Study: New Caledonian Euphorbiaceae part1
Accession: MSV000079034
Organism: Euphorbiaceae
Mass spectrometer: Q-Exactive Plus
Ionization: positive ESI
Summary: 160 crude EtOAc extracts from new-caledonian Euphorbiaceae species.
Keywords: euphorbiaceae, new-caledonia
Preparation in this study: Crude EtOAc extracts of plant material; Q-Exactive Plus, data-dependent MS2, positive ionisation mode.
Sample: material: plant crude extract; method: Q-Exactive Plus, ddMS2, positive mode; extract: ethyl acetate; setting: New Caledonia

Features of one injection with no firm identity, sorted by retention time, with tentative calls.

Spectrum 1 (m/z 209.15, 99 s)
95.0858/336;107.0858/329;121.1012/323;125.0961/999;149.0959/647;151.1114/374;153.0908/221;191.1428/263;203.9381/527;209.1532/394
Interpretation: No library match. Formula: undetermined. Fragments with one fitting formula: 151.1114 C10H15O+.

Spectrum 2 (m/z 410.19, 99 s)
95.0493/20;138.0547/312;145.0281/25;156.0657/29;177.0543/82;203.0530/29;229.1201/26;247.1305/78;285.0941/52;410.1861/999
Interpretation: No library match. Formula: undetermined. Fragments with one fitting formula: 156.0657 C7H10NO3+, 138.0547 C7H8NO2+, 95.0493 C6H7O+.

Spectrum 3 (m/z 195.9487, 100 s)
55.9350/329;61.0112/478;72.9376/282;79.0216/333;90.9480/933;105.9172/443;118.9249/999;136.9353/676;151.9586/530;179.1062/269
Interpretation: Likely inorganic or metal-containing ion. (p = 0.80)

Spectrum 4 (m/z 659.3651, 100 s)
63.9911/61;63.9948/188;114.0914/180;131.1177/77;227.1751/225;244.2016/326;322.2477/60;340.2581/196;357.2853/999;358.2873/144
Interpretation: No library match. Formula: undetermined. Fragments with one fitting formula: 131.1177 C6H15N2O+, 114.0914 C6H12NO+.

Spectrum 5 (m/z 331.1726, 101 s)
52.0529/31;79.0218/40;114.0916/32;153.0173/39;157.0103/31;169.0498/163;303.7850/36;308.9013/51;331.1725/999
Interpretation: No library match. Formula: undetermined. Fragments with one fitting formula: 114.0916 C6H12NO+.

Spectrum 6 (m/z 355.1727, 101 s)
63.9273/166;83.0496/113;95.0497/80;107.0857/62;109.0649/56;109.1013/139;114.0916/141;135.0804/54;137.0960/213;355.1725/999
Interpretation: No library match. Formula: undetermined. Fragments with one fitting formula: 137.0960 C9H13O+, 135.0804 C9H11O+, 114.0916 C6H12NO+, 109.1013 C8H13+, 109.0649 C7H9O+, 107.0857 C8H11+, 95.0497 C6H7O+, 83.0496 C5H7O+.

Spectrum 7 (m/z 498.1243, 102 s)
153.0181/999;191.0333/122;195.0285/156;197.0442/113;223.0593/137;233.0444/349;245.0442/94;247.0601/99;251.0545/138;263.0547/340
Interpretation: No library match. Formula: undetermined. Fragments with one fitting formula: 153.0181 C7H5O4+.

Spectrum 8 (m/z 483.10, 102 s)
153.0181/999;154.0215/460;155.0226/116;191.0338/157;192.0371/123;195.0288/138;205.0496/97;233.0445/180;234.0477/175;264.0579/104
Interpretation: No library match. Formula: undetermined.

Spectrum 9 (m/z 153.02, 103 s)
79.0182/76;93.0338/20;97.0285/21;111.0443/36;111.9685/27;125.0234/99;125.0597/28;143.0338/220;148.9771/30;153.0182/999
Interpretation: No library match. Formula: undetermined. Fragments with one fitting formula: 125.0234 C6H5O3+, 97.0285 C5H5O2+, 93.0338 C6H5O+, 79.0182 C5H3O+.

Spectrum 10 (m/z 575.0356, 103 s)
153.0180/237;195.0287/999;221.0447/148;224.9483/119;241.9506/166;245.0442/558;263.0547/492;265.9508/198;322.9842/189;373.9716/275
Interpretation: Likely inorganic or metal-containing ion. This scan alone may not settle the call. (p = 0.78)

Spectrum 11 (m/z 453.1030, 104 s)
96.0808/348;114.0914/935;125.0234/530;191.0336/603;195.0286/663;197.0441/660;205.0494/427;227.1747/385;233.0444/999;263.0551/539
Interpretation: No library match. Formula: undetermined. Fragments with one fitting formula: 125.0234 C6H5O3+, 114.0914 C6H12NO+, 96.0808 C6H10N+.

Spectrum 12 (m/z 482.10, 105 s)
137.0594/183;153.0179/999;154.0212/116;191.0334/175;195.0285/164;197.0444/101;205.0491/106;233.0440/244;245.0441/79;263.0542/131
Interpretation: Best ion formula, uncertain: C21H21O13+. What was isolated is the M+1 isotope of that ion. (p = 0.78)

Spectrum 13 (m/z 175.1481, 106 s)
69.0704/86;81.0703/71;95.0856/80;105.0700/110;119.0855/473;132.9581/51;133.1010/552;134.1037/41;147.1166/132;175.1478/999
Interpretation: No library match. Formula: undetermined. Fragments with one fitting formula: 147.1166 C11H15+, 119.0855 C9H11+, 105.0700 C8H9+, 95.0856 C7H11+, 81.0703 C6H9+, 69.0704 C5H9+.

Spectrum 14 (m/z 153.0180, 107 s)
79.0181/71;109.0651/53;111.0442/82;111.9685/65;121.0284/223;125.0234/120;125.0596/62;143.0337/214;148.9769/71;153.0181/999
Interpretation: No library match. Formula: undetermined. Fragments with one fitting formula: 125.0234 C6H5O3+, 79.0181 C5H3O+.

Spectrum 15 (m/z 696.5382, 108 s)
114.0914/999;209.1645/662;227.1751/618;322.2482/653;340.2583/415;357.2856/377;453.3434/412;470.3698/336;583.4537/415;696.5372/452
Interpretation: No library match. Formula: undetermined. Fragments with one fitting formula: 114.0914 C6H12NO+.

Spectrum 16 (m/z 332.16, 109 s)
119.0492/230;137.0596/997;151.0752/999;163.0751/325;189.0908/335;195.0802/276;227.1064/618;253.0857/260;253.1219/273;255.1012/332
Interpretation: Likely calcium adduct ion: CaC11H29N2O5Na+. (p = 0.57)

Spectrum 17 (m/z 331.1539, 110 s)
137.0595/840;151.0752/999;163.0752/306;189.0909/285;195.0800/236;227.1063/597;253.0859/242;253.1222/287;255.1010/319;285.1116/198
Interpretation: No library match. Formula: undetermined.

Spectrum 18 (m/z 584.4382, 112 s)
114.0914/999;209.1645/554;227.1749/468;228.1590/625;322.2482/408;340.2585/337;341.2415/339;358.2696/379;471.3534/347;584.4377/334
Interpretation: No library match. Formula: undetermined. Fragments with one fitting formula: 114.0914 C6H12NO+.

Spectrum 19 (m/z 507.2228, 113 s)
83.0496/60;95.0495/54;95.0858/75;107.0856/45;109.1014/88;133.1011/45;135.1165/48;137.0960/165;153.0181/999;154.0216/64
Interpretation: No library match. Formula: undetermined. Fragments with one fitting formula: 153.0181 C7H5O4+, 137.0960 C9H13O+, 109.1014 C8H13+, 95.0858 C7H11+, 95.0495 C6H7O+, 83.0496 C5H7O+.

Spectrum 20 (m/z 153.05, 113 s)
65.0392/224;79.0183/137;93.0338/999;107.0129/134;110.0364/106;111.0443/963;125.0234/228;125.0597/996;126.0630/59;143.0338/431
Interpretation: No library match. Formula: undetermined.

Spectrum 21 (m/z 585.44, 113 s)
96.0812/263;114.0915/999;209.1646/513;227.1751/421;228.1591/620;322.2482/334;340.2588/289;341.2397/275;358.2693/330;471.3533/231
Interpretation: Best ion formula, uncertain: C30H58N5O6+. What was isolated is the M+1 isotope of that ion. (p = 0.62)

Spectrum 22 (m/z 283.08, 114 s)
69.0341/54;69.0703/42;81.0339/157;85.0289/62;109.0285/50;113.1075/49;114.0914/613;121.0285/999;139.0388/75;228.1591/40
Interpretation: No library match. Formula: undetermined. Fragments with one fitting formula: 139.0388 C7H7O3+, 85.0289 C4H5O2+, 81.0339 C5H5O+.

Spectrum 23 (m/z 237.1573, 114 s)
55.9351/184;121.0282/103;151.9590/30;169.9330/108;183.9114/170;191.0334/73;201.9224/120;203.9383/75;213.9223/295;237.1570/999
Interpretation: Likely inorganic or metal-containing ion. (p = 0.80)

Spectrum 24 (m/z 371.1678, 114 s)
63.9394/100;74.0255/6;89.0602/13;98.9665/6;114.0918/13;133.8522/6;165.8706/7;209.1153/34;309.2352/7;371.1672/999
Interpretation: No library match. Formula: undetermined. Fragments with one fitting formula: 114.0918 C6H12NO+, 89.0602 C4H9O2+.

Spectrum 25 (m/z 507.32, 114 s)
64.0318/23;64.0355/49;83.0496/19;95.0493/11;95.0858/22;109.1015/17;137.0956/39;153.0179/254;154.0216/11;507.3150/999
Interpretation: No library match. Formula: undetermined. Fragments with one fitting formula: 109.1015 C8H13+, 95.0858 C7H11+, 83.0496 C5H7O+.

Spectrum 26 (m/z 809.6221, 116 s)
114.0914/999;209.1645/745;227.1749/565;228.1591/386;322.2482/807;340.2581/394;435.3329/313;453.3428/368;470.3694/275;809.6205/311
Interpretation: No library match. Formula: undetermined. Fragments with one fitting formula: 114.0914 C6H12NO+.

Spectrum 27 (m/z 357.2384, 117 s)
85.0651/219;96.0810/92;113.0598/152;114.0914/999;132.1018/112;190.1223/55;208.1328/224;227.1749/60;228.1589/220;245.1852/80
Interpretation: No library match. Formula: undetermined. Fragments with one fitting formula: 132.1018 C6H14NO2+, 114.0914 C6H12NO+, 113.0598 C6H9O2+, 96.0810 C6H10N+, 85.0651 C5H9O+.

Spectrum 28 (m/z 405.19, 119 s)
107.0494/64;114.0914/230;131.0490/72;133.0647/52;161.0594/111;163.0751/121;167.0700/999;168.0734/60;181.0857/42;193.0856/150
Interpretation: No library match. Formula: undetermined. Fragments with one fitting formula: 114.0914 C6H12NO+, 107.0494 C7H7O+.

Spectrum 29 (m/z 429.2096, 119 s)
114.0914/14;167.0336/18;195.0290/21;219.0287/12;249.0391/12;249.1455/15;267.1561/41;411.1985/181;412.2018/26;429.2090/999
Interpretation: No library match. Formula: undetermined. Fragments with one fitting formula: 114.0914 C6H12NO+.

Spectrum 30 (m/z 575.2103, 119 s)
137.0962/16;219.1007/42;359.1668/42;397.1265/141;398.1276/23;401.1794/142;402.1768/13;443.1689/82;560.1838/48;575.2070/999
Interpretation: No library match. Formula: undetermined. Fragments with one fitting formula: 137.0962 C9H13O+.

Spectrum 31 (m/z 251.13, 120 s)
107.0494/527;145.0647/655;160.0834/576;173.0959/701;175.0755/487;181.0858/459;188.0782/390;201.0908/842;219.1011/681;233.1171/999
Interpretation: Likely calcium adduct ion: CaC11H24O2Na+. (p = 0.51)

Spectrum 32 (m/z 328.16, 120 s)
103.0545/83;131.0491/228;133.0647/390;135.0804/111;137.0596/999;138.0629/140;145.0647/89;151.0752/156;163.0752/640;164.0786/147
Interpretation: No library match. Formula: undetermined. Fragments with one fitting formula: 103.0545 C8H7+.

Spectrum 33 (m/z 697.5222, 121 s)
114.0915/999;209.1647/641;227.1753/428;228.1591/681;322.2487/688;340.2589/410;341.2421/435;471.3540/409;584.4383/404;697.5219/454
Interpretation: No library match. Formula: undetermined. Fragments with one fitting formula: 114.0915 C6H12NO+.

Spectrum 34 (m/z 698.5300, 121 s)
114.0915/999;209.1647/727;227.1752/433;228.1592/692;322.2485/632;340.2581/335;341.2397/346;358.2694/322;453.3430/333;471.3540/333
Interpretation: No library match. Formula: undetermined. Fragments with one fitting formula: 114.0915 C6H12NO+.
